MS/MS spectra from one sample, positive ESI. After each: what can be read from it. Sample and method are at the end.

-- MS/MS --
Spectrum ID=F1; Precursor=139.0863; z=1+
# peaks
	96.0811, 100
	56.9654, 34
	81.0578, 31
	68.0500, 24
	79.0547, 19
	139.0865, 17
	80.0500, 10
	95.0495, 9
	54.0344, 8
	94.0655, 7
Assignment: Ion C7H11N2O+, likely [M+H]+ of C7H10N2O; structure open. Observed at 4.3 min.
Peaks: 54.0344: C3H4N+ loss of C4H7NO; 68.0500: C4H6N+ loss of C3H5NO; 79.0547: C6H7+ loss of CH4N2O; 80.0500: C5H6N+ loss of C2H5NO; 94.0655: C6H8N+ loss of CH3NO; 95.0495: C6H7O+ loss of CH4N2; 96.0811: C6H10N+ loss of HNCO; 139.0865: precursor

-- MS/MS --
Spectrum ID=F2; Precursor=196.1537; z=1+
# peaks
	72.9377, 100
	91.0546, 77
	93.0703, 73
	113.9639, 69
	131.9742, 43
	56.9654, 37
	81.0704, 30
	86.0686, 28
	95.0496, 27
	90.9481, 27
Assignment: No confident match or formula. Observed at 4.3 min.

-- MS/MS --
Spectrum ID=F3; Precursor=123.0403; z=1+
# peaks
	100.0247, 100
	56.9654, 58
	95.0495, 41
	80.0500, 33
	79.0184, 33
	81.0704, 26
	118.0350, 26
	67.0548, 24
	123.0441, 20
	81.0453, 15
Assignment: Probably not a sample metabolite as such: magnesium adduct ion, MgC4H7N2O+. This scan alone may not settle the call. Observed at 4.3 min.

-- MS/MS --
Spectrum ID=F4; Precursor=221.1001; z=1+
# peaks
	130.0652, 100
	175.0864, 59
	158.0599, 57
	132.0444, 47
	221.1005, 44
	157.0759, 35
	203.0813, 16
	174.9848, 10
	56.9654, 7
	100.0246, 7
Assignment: Ion formula C8H14N4NaO2+; adduct and structure open. Another ion of the same compound would help confirm this. Much of the strong signal is not assigned to this ion. Observed at 4.3 min.

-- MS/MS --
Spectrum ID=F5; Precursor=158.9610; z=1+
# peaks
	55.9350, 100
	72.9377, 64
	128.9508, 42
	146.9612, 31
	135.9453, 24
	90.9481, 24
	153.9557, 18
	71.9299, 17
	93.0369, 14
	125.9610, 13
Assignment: Likely inorganic or metal-containing ion. Observed at 4.3 min.

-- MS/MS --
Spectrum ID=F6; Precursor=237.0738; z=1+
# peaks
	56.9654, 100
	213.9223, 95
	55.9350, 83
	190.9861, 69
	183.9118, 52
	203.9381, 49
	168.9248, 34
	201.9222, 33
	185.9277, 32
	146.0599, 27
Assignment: Not annotated. Observed at 4.3 min.

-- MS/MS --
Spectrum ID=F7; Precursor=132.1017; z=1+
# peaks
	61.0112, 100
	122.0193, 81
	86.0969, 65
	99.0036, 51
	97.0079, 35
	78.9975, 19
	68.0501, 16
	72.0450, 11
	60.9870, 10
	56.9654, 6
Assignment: Ion C6H14NO2+, likely [M+H]+ of C6H13NO2; structure open. Much of the strong signal is not assigned to this ion. Observed at 4.3 min.

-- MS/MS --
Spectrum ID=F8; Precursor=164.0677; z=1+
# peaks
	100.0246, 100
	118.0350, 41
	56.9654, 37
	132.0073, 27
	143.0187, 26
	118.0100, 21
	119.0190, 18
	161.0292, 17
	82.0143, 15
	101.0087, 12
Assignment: Tentative composition C7H11NNaO2+. Another ion of the same compound would help confirm this. Much of the strong signal is not assigned to this ion. Observed at 4.3 min.

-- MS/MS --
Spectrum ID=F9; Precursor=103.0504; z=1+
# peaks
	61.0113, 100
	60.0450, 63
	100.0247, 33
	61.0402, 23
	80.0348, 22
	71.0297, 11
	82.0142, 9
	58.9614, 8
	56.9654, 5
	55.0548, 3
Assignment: Precursor loses C2H2O to 61.0402, HNCO to 60.0450. Fragments with one fitting formula: 60.0450 C2H6NO+. Observed at 4.3 min.

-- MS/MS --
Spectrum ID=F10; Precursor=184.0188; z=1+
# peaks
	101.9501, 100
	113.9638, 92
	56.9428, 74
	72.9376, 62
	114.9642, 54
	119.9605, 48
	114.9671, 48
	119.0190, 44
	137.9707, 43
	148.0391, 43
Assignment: Ion formula C6H11KNOS+; adduct and structure open. Another ion of the same compound would help confirm this. Much of the strong signal is not assigned to this ion. Observed at 4.3 min.

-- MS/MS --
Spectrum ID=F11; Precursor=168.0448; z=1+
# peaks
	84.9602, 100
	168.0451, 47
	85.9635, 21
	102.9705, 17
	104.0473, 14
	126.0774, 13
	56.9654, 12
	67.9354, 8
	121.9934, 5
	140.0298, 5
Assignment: Tentative composition C6H11NNaOS+. Observed at 4.3 min.
Structure candidates for C6H11NOS [M+Na]+, most likely first: 5-methylsulfinylpentyl nitrile, C[S+]([O-])CCCCC#N 42%; none of these 58%
Peaks: 104.0473: C5H7NNa+ loss of CH4OS; 168.0451: precursor

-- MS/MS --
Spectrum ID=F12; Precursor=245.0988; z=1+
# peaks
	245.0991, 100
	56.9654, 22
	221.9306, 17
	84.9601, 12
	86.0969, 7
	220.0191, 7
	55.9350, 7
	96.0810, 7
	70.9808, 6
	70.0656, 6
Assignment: Unassigned. Observed at 4.4 min.

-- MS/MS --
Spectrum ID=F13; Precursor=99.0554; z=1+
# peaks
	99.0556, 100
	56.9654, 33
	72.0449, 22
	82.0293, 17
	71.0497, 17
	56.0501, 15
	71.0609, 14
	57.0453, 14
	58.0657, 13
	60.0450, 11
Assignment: Ion C4H7N2O+, likely [M+H]+ of C4H6N2O; structure open. This scan alone may not settle the call. Observed at 4.4 min.
Peaks: 56.0501: C3H6N+ loss of HNCO; 57.0453: C2H5N2+ loss of C2H2O; 60.0450: C2H6NO+ loss of C2HN; 71.0609: C3H7N2+ loss of CO; 72.0449: C3H6NO+ loss of HCN; 82.0293: C4H4NO+ loss of NH3; 99.0556: precursor

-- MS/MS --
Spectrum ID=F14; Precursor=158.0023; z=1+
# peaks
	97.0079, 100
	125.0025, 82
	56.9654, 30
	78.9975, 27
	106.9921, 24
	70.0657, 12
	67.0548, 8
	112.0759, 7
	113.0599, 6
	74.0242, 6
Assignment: Unassigned. Observed at 4.4 min.

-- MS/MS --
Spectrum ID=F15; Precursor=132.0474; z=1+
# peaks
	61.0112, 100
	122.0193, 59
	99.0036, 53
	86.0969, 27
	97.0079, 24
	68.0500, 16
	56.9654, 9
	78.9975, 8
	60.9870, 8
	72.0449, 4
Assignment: Tentative composition C5H10NOS+. Observed at 4.4 min.

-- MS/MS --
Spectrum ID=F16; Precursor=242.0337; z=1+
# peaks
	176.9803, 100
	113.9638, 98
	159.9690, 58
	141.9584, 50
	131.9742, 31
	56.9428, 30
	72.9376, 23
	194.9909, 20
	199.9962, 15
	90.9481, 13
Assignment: Likely inorganic or metal-containing ion. Observed at 4.4 min.

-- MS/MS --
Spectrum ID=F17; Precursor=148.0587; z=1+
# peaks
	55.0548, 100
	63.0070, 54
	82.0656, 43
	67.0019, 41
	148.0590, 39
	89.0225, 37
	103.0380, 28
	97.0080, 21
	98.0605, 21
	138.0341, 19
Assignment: Precursor loses CH3NO to 103.0380. Observed at 4.4 min.

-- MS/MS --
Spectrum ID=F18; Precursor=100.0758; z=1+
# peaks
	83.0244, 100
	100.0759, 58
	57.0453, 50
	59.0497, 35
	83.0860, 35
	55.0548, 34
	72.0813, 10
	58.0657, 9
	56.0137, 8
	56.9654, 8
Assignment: Tentative composition C5H10NO+. Observed at 4.4 min.

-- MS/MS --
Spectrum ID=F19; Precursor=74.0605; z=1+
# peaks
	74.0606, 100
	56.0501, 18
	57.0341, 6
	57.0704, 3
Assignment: Tentative composition C3H8NO+. Observed at 4.4 min.
Structure candidates for C3H7NO [M+H]+, most likely first: 2-aminoprop-2-en-1-ol, C=C(N)CO 15%; N-Methylacetamide, CNC(C)=O 11%; Propanamide, CCC(N)=O 9%; 3-aminoprop-2-en-1-ol, NC=CCO 8%; Aminoacetone, CC(=O)CN 7%; none of these 50%
Peaks: 56.0501: C3H6N+ loss of H2O; 57.0341: C3H5O+ loss of NH3; 74.0606: precursor

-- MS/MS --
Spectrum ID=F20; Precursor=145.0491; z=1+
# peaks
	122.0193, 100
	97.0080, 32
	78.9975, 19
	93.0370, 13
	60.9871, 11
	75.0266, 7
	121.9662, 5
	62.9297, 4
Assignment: Ion formula C6H9O4+; adduct and structure open. Much of the strong signal is not assigned to this ion. Observed at 4.4 min.

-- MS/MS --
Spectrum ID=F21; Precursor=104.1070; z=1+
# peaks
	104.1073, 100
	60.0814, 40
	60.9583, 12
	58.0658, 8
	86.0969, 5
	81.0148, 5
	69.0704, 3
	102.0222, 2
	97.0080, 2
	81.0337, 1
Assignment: [M]+ of C5H14NO, probably Choline, C[N+](C)(C)CCO. Class: Organonitrogen compounds. Observed at 4.4 min.
Structure candidates for C5H14NO [M]+, most likely first: Choline, C[N+](C)(C)CCO 89%; none of these 11%
Peaks: 58.0658: C3H8N+ dimethyliminium; 60.0814: C3H10N+ protonated trimethylamine; 69.0704: C5H9+ loss of H2O + NH3; 86.0969: C5H12N+ loss of H2O; 104.1073: precursor

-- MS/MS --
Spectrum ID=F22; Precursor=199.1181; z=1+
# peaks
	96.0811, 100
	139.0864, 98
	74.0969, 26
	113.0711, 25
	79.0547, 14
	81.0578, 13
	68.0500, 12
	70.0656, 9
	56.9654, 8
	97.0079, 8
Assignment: Ion C8H15N4O2+, likely [M+H]+ of C8H14N4O2; structure open. Observed at 4.4 min.
Peaks: 68.0500: C4H6N+ loss of C4H9N3O2; 70.0656: C4H8N+ loss of C4H7N3O2; 74.0969: C4H12N+ loss of C4H3N3O2; 79.0547: C6H7+ loss of C2H8N4O2; 96.0811: C6H10N+ loss of C2H5N3O2; 113.0711: C5H9N2O+ loss of C3H6N2O; 139.0864: C7H11N2O+ loss of CH4N2O

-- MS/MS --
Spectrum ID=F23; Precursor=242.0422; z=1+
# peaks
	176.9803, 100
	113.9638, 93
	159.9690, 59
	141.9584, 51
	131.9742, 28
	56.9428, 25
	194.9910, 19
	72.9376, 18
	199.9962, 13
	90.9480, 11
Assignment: Likely inorganic or metal-containing ion. Observed at 4.4 min.

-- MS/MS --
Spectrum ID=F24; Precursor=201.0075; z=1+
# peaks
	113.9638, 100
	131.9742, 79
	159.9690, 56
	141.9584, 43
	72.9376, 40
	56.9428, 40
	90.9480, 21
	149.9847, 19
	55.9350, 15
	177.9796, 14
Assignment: Likely inorganic or metal-containing ion. Observed at 4.5 min.

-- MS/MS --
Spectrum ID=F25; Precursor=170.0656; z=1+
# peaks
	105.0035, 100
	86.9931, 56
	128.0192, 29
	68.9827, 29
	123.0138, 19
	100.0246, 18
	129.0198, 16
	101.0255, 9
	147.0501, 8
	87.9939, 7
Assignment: Probably not a sample metabolite as such: magnesium adduct ion, MgC6H12NO3+. Observed at 4.5 min.

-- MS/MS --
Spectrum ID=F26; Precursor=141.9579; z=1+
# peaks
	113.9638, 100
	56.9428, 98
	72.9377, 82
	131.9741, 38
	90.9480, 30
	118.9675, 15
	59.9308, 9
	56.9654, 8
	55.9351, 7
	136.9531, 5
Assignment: Likely inorganic or metal-containing ion. Observed at 4.5 min.

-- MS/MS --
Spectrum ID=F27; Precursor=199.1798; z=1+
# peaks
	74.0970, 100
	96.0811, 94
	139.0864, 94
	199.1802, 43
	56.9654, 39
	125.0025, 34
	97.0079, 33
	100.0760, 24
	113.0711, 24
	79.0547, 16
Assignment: Ion C11H23N2O+, likely [M+H]+ of C11H22N2O; structure open. This scan alone may not settle the call. Observed at 4.5 min.
Structure candidates for C11H22N2O [M+H]+, most likely first: 3-cyclohexyl-1,1-diethylurea, CCN(CC)C(=O)NC1CCCCC1 20%; 3-(cyclopentylmethyl)-1,1-diethylurea, CCN(CC)C(=O)NCC1CCCC1 3%; none of these 77%
Peaks: 74.0970: C4H12N+ loss of C7H11NO; 79.0547: C6H7+ loss of C5H16N2O; 96.0811: C6H10N+ loss of C5H13NO; 100.0760: C5H10NO+ loss of C6H13N; 113.0711: C5H9N2O+ loss of C6H14; 199.1802: precursor

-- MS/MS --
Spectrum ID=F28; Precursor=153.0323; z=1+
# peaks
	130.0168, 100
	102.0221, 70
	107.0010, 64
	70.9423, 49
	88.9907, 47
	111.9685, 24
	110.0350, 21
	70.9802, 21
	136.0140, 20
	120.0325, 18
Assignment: Not annotated. Observed at 4.5 min.

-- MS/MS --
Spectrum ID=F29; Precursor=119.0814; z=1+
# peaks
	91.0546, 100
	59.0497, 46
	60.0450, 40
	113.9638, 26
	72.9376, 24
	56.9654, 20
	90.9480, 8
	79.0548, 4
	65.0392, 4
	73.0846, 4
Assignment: Tentative composition C4H11N2O2+. Much of the strong signal is not assigned to this ion. Observed at 4.5 min.

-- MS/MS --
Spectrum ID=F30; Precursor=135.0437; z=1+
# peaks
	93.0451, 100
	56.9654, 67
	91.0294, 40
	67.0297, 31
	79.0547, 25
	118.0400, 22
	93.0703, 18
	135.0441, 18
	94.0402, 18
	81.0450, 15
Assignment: Ion formula C8H7O2+; adduct and structure open. Observed at 4.5 min.

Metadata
Source: Arabidopsis thaliana
MS platform: Q Exactive
Genotype: wild type (Col)
Treatment: wounding
Material: leaves
Method: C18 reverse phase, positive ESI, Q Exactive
Setting: ambient light
Extract: methanol-water (1:1)
Time: 1 h after wounding
Title: Athaliana WT mutant 0-6h positive mode
Accession: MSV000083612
